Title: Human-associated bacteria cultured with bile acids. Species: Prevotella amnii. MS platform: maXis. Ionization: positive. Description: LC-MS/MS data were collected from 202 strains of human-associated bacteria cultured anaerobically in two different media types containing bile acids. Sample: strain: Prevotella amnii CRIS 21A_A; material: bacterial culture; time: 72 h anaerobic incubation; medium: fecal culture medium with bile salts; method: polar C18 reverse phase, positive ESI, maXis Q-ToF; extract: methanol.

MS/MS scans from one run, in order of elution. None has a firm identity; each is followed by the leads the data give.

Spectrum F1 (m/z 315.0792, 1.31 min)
86.097  0.234 <C5H12N+>
97.031  0.256
116.069  0.076
135.030  0.115 <C4H7O5+>
152.058  1.000 <C7H8N2O2+•>
153.058  0.055
185.165  0.110
187.075  0.033
Call: [M+Na]+ of C10H16N2O8; a weak lead is EDDS, O=C(O)CC(NCCNC(CC(=O)O)C(=O)O)C(=O)O or something close to it. This spectrum alone may not be enough to confirm it. Estimated probability 0.52.
Candidates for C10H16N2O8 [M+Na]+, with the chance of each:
0.50 EDDS, O=C(O)CC(NCCNC(CC(=O)O)C(=O)O)C(=O)O
0.03 C=C(OO)C(NCCNC(CC(=O)O)C(=O)O)C(=O)O
0.47 none of these

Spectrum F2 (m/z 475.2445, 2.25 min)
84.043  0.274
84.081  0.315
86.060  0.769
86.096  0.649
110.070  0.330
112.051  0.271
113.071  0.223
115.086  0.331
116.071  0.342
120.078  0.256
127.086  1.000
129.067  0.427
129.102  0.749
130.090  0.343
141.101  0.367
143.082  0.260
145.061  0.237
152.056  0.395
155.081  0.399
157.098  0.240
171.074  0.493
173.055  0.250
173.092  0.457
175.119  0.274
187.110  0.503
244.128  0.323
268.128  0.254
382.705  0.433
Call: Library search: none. Formula: undetermined. By mass alone: 173.092 C7H13N2O3+, 173.055 C6H9N2O4+, 145.061 C5H9N2O3+, 143.082 C6H11N2O2+, 116.071 C5H10NO2+, 115.086 C5H11N2O+, 113.071 C5H9N2O+, 86.096 C5H12N+, 86.060 C4H8NO+, 84.081 C5H10N+.

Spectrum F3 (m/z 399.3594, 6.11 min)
85.100  0.094
107.093  0.105
128.950  0.076
157.023  0.072
160.120  0.127
245.193  0.105
264.861  0.072
276.059  0.083
278.926  0.103
283.279  0.129
296.296  1.000 <C19H38NO+>
297.294  0.144
313.310  0.061 <C20H41O2+ loss of C3H6N2O>
321.128  0.087
336.315  0.092
339.261  0.072
358.287  0.085
377.284  0.111
Call: Ion formula probably C23H47N2O3+. Likely class: Carboxylic acids and derivatives. Estimated probability 0.57.
Candidates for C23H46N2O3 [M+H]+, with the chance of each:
0.38 pendecamaine, CCCCCCCCCCCCCCCC(=O)NCCC[N+](C)(C)CC(=O)[O-]
0.62 none of these

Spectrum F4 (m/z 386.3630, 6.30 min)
83.087  0.104
96.088  0.079
109.100  0.081
127.034  0.088
128.955  0.124
133.067  0.098
135.004  0.075
157.085  0.069
191.035  0.075
271.135  0.106
297.278  1.000 <C19H37O2+ loss of C4H11NO>
298.276  0.110 <C18H36NO2+ loss of C5H12O>
311.121  0.079
324.092  0.059
372.163  0.096
384.283  0.114
386.360  0.079 <C23H48NO3+ precursor>
Call: Ion formula probably C23H48NO3+. Estimated probability 0.62.
